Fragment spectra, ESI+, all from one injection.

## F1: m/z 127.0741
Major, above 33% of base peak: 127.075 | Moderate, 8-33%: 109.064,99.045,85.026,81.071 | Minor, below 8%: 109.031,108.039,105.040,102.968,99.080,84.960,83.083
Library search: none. Formula: undetermined. Mass differences fit H2O to 109.064, CO to 99.080, C3H6 to 85.026. tR 36 s.

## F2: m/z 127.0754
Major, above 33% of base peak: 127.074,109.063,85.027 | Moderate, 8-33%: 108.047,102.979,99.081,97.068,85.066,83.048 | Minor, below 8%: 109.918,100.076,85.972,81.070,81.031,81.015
Ion formula C7H11O2+; adduct and structure open. This scan alone may not settle the call. tR 37 s.

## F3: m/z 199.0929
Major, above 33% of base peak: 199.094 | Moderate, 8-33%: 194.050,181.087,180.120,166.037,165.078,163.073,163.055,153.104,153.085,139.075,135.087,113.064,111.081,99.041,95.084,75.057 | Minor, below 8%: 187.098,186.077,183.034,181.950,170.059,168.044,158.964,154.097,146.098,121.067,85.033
Tentative composition C8H16NaO4+. This scan alone may not settle the call. tR 38 s.

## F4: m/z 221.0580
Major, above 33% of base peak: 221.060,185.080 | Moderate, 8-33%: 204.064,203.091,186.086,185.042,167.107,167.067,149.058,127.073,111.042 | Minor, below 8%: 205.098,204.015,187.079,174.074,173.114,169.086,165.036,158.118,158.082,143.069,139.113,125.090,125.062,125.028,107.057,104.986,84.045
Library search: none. Formula: undetermined. Mass differences fit HCl to 185.080. By mass alone: 169.086 C9H13O3+, 84.045 C4H6NO+. tR 40 s.

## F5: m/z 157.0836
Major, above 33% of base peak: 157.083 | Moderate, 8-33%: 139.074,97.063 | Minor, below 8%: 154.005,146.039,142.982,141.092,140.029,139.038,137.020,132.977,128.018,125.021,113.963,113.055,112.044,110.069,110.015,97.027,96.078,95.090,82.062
Ion formula C6H14NaO3+; adduct and structure open. This ion alone may not settle the call. tR 41 s.

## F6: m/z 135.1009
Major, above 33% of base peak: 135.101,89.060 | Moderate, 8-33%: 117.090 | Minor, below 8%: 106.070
C6H15O3+; most likely C6H14O3 as [M+H]+. No structure assigned. Estimated probability 0.89. tR 44 s.
Assigned peaks: 89.060: C4H9O2+ (C2H6O lost) | 117.090: C6H13O2+ (H2O lost) | 135.101: precursor

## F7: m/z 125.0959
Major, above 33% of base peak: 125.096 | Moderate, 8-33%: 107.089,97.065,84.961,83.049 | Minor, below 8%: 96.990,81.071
Ion formula C8H13O+; adduct and structure open. This scan alone may not settle the call. tR 48 s.

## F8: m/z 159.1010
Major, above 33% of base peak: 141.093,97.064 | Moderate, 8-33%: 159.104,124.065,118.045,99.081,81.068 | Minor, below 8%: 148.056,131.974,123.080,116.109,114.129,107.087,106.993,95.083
Tentative composition C8H15O3+. This scan alone may not settle the call. tR 53 s.

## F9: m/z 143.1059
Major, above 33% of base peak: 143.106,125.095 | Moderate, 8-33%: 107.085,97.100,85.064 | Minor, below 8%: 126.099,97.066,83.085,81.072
Tentative composition C8H15O2+. This scan alone may not settle the call. Estimated probability 0.70. tR 55 s.
Assigned peaks: 83.085: C6H11+ (C2H4O2 lost) | 85.064: C5H9O+ (C3H6O lost) | 107.085: C8H11+ (2 H2O lost) | 125.095: C8H13O+ (H2O lost) | 143.106: precursor

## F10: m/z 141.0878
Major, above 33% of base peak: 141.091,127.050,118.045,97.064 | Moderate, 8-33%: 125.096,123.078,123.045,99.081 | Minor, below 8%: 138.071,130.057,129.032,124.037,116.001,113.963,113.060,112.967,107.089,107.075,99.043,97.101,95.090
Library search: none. Formula: undetermined. tR 56 s.

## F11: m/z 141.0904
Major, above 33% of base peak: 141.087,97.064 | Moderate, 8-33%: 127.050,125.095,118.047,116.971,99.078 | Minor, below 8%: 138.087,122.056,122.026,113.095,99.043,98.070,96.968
Ion formula C8H13O2+; adduct and structure open. This scan alone may not settle the call. Estimated probability 0.97. tR 59 s.
Assigned peaks: 97.064: C6H9O+ (C2H4O lost) | 99.043: C5H7O2+ (C3H6 lost) | 113.095: C7H13O+ (CO lost)

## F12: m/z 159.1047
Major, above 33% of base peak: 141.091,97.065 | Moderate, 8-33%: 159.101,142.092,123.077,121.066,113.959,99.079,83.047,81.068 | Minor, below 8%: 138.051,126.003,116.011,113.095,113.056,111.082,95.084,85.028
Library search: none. Formula: undetermined. tR 65 s.

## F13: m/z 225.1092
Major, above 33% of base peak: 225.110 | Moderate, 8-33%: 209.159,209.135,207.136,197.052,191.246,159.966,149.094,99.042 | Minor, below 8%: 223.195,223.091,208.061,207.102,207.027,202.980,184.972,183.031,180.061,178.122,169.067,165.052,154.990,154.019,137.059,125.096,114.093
Tentative composition C10H18NaO4+. This scan alone may not settle the call. tR 66 s.

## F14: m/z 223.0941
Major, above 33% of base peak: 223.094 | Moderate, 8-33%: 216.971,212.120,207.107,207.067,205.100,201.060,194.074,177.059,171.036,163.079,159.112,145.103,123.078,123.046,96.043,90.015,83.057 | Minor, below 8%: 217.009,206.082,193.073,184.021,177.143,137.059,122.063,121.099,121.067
Tentative composition C10H16NaO4+. This scan alone may not settle the call. tR 67 s.

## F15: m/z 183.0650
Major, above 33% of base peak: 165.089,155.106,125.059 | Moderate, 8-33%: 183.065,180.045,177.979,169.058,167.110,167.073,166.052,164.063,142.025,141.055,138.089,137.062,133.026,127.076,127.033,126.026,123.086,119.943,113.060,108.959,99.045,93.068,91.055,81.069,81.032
Tentative composition C9H11O4+. tR 69 s.

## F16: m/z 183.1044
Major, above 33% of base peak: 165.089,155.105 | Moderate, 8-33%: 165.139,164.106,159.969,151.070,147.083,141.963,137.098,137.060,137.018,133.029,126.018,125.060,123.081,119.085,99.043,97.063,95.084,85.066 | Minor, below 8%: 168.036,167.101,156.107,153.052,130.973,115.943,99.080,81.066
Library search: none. Formula: undetermined. Mass differences fit 2 H2O to 147.083, CH2O2 to 137.098. tR 71 s.

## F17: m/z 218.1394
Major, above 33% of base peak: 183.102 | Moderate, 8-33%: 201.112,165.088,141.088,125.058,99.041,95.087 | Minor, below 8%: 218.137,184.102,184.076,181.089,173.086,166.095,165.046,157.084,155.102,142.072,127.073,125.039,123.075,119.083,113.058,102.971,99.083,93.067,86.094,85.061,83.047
C10H20NO4+; most likely C10H16O4 as [M+NH4]+. No structure assigned. This scan alone may not settle the call. Estimated probability 0.92. tR 74 s.
Structure candidates for C10H16O4 [M+NH4]+, most likely first: 6,9-dioxo-decanoic acid, CC(=O)CCC(=O)CCCCC(=O)O, p=16% | none of these, p=84%
Assigned peaks: 183.102: C10H15O3+ (H2O + NH3 lost) | 201.112: C10H17O4+ (NH3 lost) | 218.137: precursor

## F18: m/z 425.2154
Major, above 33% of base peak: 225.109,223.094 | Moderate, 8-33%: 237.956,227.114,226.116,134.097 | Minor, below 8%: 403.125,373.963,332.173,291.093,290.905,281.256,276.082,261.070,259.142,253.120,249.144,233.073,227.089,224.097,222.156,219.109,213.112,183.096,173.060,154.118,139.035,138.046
Tentative composition C20H34NaO8+. This scan alone may not settle the call. Estimated probability 0.83. tR 77 s.
Assigned peaks: 173.060: C11H9O2+ | 213.112: C11H17O4+ | 223.094: C10H16NaO4+ | 225.109: C10H18NaO4+ | 227.089: C9H16NaO5+ (C11H18O3 lost)

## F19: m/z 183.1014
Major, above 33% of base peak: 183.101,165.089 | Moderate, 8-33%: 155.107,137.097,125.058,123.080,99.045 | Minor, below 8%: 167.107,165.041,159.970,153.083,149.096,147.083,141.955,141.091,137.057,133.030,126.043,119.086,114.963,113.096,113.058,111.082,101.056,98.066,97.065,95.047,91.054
Ion formula C10H15O3+; adduct and structure open. This scan alone may not settle the call. tR 79 s.
